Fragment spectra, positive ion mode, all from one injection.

{"spectrum_id": 1, "pepmass": 435.2010, "precursor_charge": "1+", "m_z": [269.1170, 283.1335, 297.1492, 315.1212, 329.1375, 339.1594, 357.1321, 357.1689, 371.1482, 371.1844, 385.1264, 389.1598, 389.1941, 399.1795, 403.1737, 417.1541, 417.1898, 435.2009], "intensity": [44, 41, 48, 39, 52, 52, 49, 55, 48, 49, 44, 53, 44, 64, 44, 71, 91, 100], "ann": ["C17H17O3+ (loss of C6H14O5)", "C18H19O3+ (loss of C5H12O5)", "C19H21O3+ (loss of C4H10O5)", "", "", "C21H23O4+ (loss of C2H8O4)", "", "C21H25O5+ (loss of C2H6O3)", "C21H23O6+ (loss of C2H8O2)", "", "", "C21H25O7+ (loss of C2H6O)", "", "C23H27O6+ (loss of 2 H2O)", "", "", "", "C23H31O8+ (precursor)"]}
Call: Likely formula C23H30O8 ([M+H]+, ion C23H31O8+). It comes off at 15.3 min.

{"spectrum_id": 2, "pepmass": 287.1488, "m_z": [95.0857, 111.1169, 121.1011, 125.0600, 149.0962, 177.0911, 187.1484, 195.1015, 199.1118, 209.1175, 223.1694, 227.1066, 237.1124, 241.1221, 255.1237, 269.1173, 269.1535, 269.2672], "intensity": [42, 77, 35, 38, 49, 82, 41, 42, 39, 55, 100, 62, 56, 47, 38, 36, 38, 76], "ann": ["C7H11+ (loss of C7H12O6)", "C8H15+ (loss of C6H8O6)", "C9H13+ (loss of C5H10O6)", "C7H9O2+ (loss of C7H14O4)", "C10H13O+ (loss of C4H10O5)", "C11H13O2+ (loss of C3H10O4)", "", "C11H15O3+ (loss of C3H8O3)", "", "C12H17O3+ (loss of C2H6O3)", "", "", "C13H17O4+ (loss of CH6O2)", "", "C13H19O5+ (loss of CH4O)", "", "", ""]}
Call: Likely formula C14H22O6 ([M+H]+, ion C14H23O6+). It comes off at 15.7 min.

{"spectrum_id": 3, "pepmass": 367.1388, "m_z": [215.1068, 229.1225, 243.1382, 247.1331, 257.1173, 261.1125, 271.1330, 275.1275, 289.1071, 289.1432, 303.1594, 307.1174, 307.1531, 317.1390, 321.1689, 331.1538, 335.1486, 349.1645], "intensity": [52, 71, 54, 56, 49, 68, 53, 58, 52, 87, 64, 49, 57, 66, 75, 51, 75, 100], "ann": ["C14H15O2+ (loss of C4H8O6)", "C15H17O2+ (loss of C3H6O6)", "C16H19O2+ (loss of C2H4O6)", "C15H19O3+ (loss of C3H4O5)", "C16H17O3+ (loss of C2H6O5)", "C15H17O4+ (loss of C3H6O4)", "C17H19O3+ (loss of CH4O5)", "C16H19O4+ (loss of C2H4O4)", "C16H17O5+ (loss of C2H6O3)", "C17H21O4+ (loss of CH2O4)", "", "C16H19O6+ (loss of C2H4O2)", "", "", "", "", "", ""]}
Call: Best ion formula, uncertain: C18H23O8+. It comes off at 15.6 min.

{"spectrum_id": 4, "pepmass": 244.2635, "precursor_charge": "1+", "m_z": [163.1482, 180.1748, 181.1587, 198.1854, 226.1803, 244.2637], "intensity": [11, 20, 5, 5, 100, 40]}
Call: Best ion formula, uncertain: C15H34NO+. A better scan would help confirm this. Some main peaks are unassigned, so the spectrum may be mixed. It comes off at 15.6 min.

{"spectrum_id": 5, "pepmass": 393.1542, "m_z": [227.1067, 269.1172, 269.1537, 273.1122, 287.1280, 297.1486, 301.1433, 315.1229, 315.1588, 329.1751, 333.1328, 333.1690, 347.1488, 347.1844, 361.1265, 375.1436, 375.1799, 393.1533], "intensity": [38, 38, 36, 35, 47, 37, 44, 59, 49, 41, 42, 36, 50, 36, 46, 64, 72, 100], "ann": ["C15H15O2+ (loss of C5H10O6)", "C17H17O3+ (loss of C3H8O5)", "C18H21O2+ (loss of C2H4O6)", "C16H17O4+ (loss of C4H8O4)", "C17H19O4+ (loss of C3H6O4)", "C19H21O3+ (loss of CH4O5)", "C18H21O4+ (loss of C2H4O4)", "C18H19O5+ (loss of C2H6O3)", "C19H23O4+ (loss of CH2O4)", "", "C18H21O6+ (loss of C2H4O2)", "", "C19H23O6+ (loss of CH2O2)", "", "", "C20H23O7+ (loss of H2O)", "", "C20H25O8+ (precursor)"]}
Call: Likely formula C20H24O8 ([M+H]+, ion C20H25O8+). It comes off at 15.4 min.

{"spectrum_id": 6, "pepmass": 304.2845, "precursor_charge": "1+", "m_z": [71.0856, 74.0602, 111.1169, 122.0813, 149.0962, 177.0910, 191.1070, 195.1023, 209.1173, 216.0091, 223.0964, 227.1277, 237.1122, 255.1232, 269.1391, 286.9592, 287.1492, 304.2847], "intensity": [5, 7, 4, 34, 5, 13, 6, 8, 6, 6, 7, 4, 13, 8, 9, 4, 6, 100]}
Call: Ion formula C17H38NO3+; adduct and structure open. Another ion of the same compound would help confirm this. It comes off at 15.8 min.

{"spectrum_id": 7, "pepmass": 301.0706, "precursor_charge": "1+", "m_z": [173.0964, 177.0911, 191.1065, 201.0914, 209.0810, 213.1277, 219.1017, 223.1329, 227.1067, 237.1122, 241.0857, 241.1222, 251.1280, 255.1381, 273.1487, 283.1325, 286.0473, 301.0708], "intensity": [3, 2, 7, 2, 2, 2, 10, 2, 2, 2, 2, 3, 7, 2, 2, 3, 31, 100], "ann": ["", "", "", "C13H13O2+ (loss of C3O4)", "", "", "", "", "", "", "", "", "", "", "", "", "C15H10O6+•", "C16H13O6+ (precursor)"]}
Call: Best ion formula, uncertain: C16H13O6+. It comes off at 15.7 min.

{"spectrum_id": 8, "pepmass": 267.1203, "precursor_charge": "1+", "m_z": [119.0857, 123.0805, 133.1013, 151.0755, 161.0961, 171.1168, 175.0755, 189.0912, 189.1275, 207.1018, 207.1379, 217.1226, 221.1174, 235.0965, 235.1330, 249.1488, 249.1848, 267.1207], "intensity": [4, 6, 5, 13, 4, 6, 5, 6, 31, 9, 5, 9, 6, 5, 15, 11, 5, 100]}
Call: Best ion formula, uncertain: C12H20NaO5+. It comes off at 15.7 min.

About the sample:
Source given for the study: environmental samples
Preparation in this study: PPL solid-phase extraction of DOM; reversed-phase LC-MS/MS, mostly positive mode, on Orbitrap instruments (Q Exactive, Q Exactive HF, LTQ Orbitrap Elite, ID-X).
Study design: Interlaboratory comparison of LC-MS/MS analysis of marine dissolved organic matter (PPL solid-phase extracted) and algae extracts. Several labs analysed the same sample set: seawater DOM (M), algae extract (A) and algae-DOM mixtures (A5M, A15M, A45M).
Sample metadata: method: laboratory 24; extract: PPL solid-phase extraction; material: algae extract 5% in marine DOM
Data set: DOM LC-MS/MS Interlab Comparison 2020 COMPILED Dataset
